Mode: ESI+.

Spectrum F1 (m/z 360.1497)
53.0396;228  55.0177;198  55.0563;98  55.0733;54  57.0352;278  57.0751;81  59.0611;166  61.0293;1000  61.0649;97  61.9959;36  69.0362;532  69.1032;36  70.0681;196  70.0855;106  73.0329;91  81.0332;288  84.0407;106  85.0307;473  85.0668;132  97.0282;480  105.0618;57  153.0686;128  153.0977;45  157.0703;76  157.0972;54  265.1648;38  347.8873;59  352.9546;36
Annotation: C12H26NO11+; most likely C12H22O11 as [M+NH4]+. No structure assigned. Confidence 0.78.
Annotated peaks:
  53.0396: C4H5+
  55.0177: C3H3O+
  61.0293: C2H5O2+
  61.0649: C3H9O+
  81.0332: C5H5O+
  97.0282: C5H5O2+

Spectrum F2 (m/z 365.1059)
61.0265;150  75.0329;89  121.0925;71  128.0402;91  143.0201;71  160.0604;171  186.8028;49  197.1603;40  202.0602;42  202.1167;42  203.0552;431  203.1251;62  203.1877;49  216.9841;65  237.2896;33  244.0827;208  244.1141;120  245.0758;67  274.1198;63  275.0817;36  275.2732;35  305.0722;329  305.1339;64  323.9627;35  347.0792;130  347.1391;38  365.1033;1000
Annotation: The ion is C12H22NaO11+. This ion alone may not settle the call.

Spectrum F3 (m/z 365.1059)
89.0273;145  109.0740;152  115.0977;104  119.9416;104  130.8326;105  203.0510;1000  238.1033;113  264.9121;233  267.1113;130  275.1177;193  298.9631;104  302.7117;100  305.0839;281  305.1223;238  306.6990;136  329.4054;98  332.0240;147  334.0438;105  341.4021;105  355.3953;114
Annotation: The ion is C12H22NaO11+. This ion alone may not settle the call.

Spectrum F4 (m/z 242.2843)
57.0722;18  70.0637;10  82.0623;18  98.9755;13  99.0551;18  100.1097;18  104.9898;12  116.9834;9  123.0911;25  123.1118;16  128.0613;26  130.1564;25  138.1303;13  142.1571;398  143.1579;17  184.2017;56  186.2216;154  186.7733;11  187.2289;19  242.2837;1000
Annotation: The ion is C16H36N+. A better scan would help confirm this.

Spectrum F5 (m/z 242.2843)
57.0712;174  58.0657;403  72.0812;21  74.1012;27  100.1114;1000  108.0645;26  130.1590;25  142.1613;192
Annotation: [M]+ of C16H36N; best candidate, uncertain: Tetrabutylammonium, CCCC[N+](CCCC)(CCCC)CCCC. Likely class: Organonitrogen compounds. Confidence 0.57.
Annotated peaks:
  58.0657: C3H8N+ (C13H28 lost)
  100.1114: C6H14N+ (C10H22 lost)
Candidates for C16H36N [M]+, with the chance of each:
  0.57 Tetrabutylammonium, CCCC[N+](CCCC)(CCCC)CCCC
  0.43 something else

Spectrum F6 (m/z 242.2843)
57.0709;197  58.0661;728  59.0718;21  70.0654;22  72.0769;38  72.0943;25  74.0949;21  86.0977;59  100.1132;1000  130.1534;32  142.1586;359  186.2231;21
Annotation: [M]+ of C16H36N; best candidate, uncertain: Tetrabutylammonium, CCCC[N+](CCCC)(CCCC)CCCC. Likely class: Organonitrogen compounds. Confidence 0.58.
Annotated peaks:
  57.0709: C4H9+ (C12H27N lost)
  58.0661: C3H8N+ (C13H28 lost)
  100.1132: C6H14N+ (C10H22 lost)
  142.1586: C9H20N+ (C7H16 lost)
Candidates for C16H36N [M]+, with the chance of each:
  0.58 Tetrabutylammonium, CCCC[N+](CCCC)(CCCC)CCCC
  0.42 something else

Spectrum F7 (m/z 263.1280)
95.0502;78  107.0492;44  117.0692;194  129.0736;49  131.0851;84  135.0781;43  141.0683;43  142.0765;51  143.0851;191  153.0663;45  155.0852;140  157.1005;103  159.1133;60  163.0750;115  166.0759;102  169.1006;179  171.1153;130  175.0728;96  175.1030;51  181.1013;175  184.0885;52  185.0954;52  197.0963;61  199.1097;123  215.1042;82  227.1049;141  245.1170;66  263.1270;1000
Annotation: C15H19O4+; most likely C15H18O4 as [M+H]+. No structure assigned. A better scan would help confirm this. Confidence 0.86.
Annotated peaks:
  95.0502: C6H7O+ (C9H12O3 lost)
  107.0492: C7H7O+ (C8H12O3 lost)
  117.0692: C9H9+ (C6H10O4 lost)
  131.0851: C10H11+ (C5H8O4 lost)
  142.0765: C11H10+•
  143.0851: C11H11+ (C4H8O4 lost)
  155.0852: C12H11+ (C3H8O4 lost)
  157.1005: C12H13+ (C3H6O4 lost)
  163.0750: C10H11O2+ (C5H8O2 lost)
  169.1006: C13H13+ (C2H6O4 lost)
  181.1013: C14H13+ (CH6O4 lost)
  184.0885: C13H12O+•
  185.0954: C13H13O+ (C2H6O3 lost)
  197.0963: C14H13O+ (CH6O3 lost)
  227.1049: C15H15O2+ (2 H2O lost)
  245.1170: C15H17O3+ (H2O lost)
  263.1270: C15H19O4+ (precursor)

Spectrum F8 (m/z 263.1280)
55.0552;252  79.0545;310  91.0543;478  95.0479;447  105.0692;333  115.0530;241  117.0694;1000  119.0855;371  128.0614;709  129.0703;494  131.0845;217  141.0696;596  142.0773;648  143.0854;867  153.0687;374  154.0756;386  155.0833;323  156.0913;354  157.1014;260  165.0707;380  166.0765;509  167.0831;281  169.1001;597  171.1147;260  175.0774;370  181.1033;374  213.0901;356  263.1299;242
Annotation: C15H19O4+; most likely C15H18O4 as [M+H]+. No structure assigned. A better scan would help confirm this. Confidence 0.86.
Annotated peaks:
  55.0552: C4H7+
  79.0545: C6H7+ (C9H12O4 lost)
  91.0543: C7H7+ (C8H12O4 lost)
  105.0692: C8H9+ (C7H10O4 lost)
  115.0530: C9H7+ (C6H12O4 lost)
  117.0694: C9H9+ (C6H10O4 lost)
  119.0855: C9H11+ (C6H8O4 lost)
  128.0614: C10H8+•
  129.0703: C10H9+ (C5H10O4 lost)
  131.0845: C10H11+ (C5H8O4 lost)
  141.0696: C11H9+ (C4H10O4 lost)
  142.0773: C11H10+•
  143.0854: C11H11+ (C4H8O4 lost)
  153.0687: C12H9+ (C3H10O4 lost)
  157.1014: C12H13+ (C3H6O4 lost)
  165.0707: C13H9+ (C2H10O4 lost)
  166.0765: C13H10+•
  169.1001: C13H13+ (C2H6O4 lost)
  213.0901: C14H13O2+ (CH6O2 lost)
  263.1299: C15H19O4+ (precursor)

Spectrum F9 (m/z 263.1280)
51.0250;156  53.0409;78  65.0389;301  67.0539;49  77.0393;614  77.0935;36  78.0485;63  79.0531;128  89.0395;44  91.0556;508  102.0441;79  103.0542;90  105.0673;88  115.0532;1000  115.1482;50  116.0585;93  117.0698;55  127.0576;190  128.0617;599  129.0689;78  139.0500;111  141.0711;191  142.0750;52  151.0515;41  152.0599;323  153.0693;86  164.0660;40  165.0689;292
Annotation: C15H19O4+; most likely C15H18O4 as [M+H]+. No structure assigned. Confidence 0.89.
Annotated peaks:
  65.0389: C5H5+ (C10H14O4 lost)
  67.0539: C5H7+ (C10H12O4 lost)
  77.0393: C6H5+ (C9H14O4 lost)
  79.0531: C6H7+ (C9H12O4 lost)
  89.0395: C7H5+ (C8H14O4 lost)
  103.0542: C8H7+ (C7H12O4 lost)
  115.0532: C9H7+ (C6H12O4 lost)
  117.0698: C9H9+ (C6H10O4 lost)
  128.0617: C10H8+•
  129.0689: C10H9+ (C5H10O4 lost)
  141.0711: C11H9+ (C4H10O4 lost)
  153.0693: C12H9+ (C3H10O4 lost)
  165.0689: C13H9+ (C2H10O4 lost)

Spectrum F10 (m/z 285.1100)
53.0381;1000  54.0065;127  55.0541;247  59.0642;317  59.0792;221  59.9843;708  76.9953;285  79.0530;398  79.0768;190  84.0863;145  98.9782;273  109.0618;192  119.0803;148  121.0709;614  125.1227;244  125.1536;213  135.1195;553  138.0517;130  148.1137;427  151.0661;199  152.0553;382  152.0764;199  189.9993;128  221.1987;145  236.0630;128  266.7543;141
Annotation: The ion is C15H18NaO4+. This ion alone may not settle the call. Some main peaks are unassigned, so the spectrum may be mixed.

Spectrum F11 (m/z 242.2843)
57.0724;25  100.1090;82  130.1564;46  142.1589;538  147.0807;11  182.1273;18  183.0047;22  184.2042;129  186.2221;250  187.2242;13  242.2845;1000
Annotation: [M]+ of C16H36N; best candidate, uncertain: Tetrabutylammonium, CCCC[N+](CCCC)(CCCC)CCCC. A better scan would help confirm this. Confidence 0.54.
Annotated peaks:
  142.1589: C9H20N+ (C7H16 lost)
  186.2221: C12H28N+ (C4H8 lost)
  242.2845: C16H36N+ (precursor)
Candidates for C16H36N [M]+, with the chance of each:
  0.54 Tetrabutylammonium, CCCC[N+](CCCC)(CCCC)CCCC
  0.46 something else

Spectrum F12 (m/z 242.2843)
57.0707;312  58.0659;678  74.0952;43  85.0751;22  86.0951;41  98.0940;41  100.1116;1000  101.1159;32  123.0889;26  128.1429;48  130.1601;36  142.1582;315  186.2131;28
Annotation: [M]+ of C16H36N; best candidate, uncertain: Tetrabutylammonium, CCCC[N+](CCCC)(CCCC)CCCC. Likely class: Organonitrogen compounds. Confidence 0.58.
Annotated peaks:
  57.0707: C4H9+ (C12H27N lost)
  58.0659: C3H8N+ (C13H28 lost)
  74.0952: C4H12N+ (C12H24 lost)
  100.1116: C6H14N+ (C10H22 lost)
  128.1429: C8H18N+ (C8H18 lost)
  142.1582: C9H20N+ (C7H16 lost)
Candidates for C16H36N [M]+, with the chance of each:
  0.58 Tetrabutylammonium, CCCC[N+](CCCC)(CCCC)CCCC
  0.42 something else

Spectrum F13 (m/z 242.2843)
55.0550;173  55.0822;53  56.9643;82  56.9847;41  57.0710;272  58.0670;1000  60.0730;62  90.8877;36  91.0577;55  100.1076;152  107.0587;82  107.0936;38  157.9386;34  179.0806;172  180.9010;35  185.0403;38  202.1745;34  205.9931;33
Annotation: The ion is C16H36N+. Some main peaks are unassigned, so the spectrum may be mixed.

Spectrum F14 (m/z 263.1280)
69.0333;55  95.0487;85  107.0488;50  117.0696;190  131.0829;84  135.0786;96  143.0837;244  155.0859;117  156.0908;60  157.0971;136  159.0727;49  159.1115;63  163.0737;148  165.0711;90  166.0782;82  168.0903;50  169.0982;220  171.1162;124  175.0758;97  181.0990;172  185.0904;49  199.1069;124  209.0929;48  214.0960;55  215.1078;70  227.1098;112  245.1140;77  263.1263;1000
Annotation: The ion is C15H19O4+. A better scan would help confirm this.

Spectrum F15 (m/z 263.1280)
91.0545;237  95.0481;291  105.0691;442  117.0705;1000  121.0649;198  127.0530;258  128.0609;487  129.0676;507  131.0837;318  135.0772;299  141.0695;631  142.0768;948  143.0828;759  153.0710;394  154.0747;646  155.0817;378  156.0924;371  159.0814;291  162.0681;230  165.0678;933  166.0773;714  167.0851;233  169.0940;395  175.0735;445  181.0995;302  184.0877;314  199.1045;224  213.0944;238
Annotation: The ion is C15H19O4+. A better scan would help confirm this.

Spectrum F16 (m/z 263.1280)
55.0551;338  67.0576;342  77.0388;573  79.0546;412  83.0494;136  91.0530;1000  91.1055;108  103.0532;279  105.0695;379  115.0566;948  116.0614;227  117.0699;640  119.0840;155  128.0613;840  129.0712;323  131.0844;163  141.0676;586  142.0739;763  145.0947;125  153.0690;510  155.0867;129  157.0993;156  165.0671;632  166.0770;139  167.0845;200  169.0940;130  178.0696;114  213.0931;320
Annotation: C15H19O4+; most likely C15H18O4 as [M+H]+. No structure assigned. Confidence 0.77.
Annotated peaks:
  55.0551: C4H7+
  77.0388: C6H5+ (C9H14O4 lost)
  79.0546: C6H7+ (C9H12O4 lost)
  83.0494: C5H7O+ (C10H12O3 lost)
  91.0530: C7H7+ (C8H12O4 lost)
  103.0532: C8H7+ (C7H12O4 lost)
  105.0695: C8H9+ (C7H10O4 lost)
  117.0699: C9H9+ (C6H10O4 lost)
  128.0613: C10H8+•
  131.0844: C10H11+ (C5H8O4 lost)
  153.0690: C12H9+ (C3H10O4 lost)
  155.0867: C12H11+ (C3H8O4 lost)
  166.0770: C13H10+•
  167.0845: C13H11+ (C2H8O4 lost)

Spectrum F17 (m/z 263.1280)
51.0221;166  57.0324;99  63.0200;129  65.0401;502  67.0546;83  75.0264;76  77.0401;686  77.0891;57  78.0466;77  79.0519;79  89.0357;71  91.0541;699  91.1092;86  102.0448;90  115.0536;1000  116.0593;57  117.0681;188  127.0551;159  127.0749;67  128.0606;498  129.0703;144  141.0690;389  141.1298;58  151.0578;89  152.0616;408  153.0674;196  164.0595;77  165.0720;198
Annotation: C15H19O4+; most likely C15H18O4 as [M+H]+. No structure assigned. A better scan would help confirm this. Confidence 0.84.
Annotated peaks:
  51.0221: C4H3+
  57.0324: C3H5O+
  67.0546: C5H7+ (C10H12O4 lost)
  91.0541: C7H7+ (C8H12O4 lost)
  115.0536: C9H7+ (C6H12O4 lost)
  127.0551: C10H7+ (C5H12O4 lost)
  127.0749: C7H11O2+ (C8H8O2 lost)
  129.0703: C10H9+ (C5H10O4 lost)
  141.0690: C11H9+ (C4H10O4 lost)
  152.0616: C12H8+•
Candidates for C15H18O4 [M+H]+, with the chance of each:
  0.32 Helenalin, C=C1C(=O)OC2CC(C)C3C=CC(=O)C3(C)C(O)C12
  0.04 Microhelenin A, C=C1C(=O)OC2CC(C)C3C4CC(=O)C3(CO4)CC12
  0.64 something else

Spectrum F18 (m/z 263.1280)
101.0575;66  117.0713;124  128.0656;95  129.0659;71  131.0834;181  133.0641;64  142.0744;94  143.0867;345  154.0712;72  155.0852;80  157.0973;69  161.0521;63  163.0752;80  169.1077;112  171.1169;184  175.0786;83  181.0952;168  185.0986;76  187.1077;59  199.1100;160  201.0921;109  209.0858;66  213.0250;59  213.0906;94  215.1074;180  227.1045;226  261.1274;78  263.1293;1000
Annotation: C15H19O4+; most likely C15H18O4 as [M+H]+. No structure assigned.

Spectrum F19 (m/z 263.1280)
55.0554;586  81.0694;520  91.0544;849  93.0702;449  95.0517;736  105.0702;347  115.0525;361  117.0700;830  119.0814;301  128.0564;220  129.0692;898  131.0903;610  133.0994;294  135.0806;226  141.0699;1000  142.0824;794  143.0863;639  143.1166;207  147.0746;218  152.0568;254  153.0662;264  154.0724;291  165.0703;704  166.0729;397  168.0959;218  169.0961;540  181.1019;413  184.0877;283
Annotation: C15H19O4+; most likely C15H18O4 as [M+H]+. No structure assigned. Some main peaks are unassigned, so the spectrum may be mixed.

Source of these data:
Organism or sample type: Sarcandra glabra
Instrument: 6520B Q-TOF LC/MS
Preparation in this study: Purified compound standards analysed by LC-MS/MS on an Agilent 6520B Q-TOF in positive ion mode.
Sample: run type: standard; material: lindenane sesquiterpenoid standard, formula C15H18O4
Project: Lindenane sesquiterpenoids from Sarcandra glabra
Accession: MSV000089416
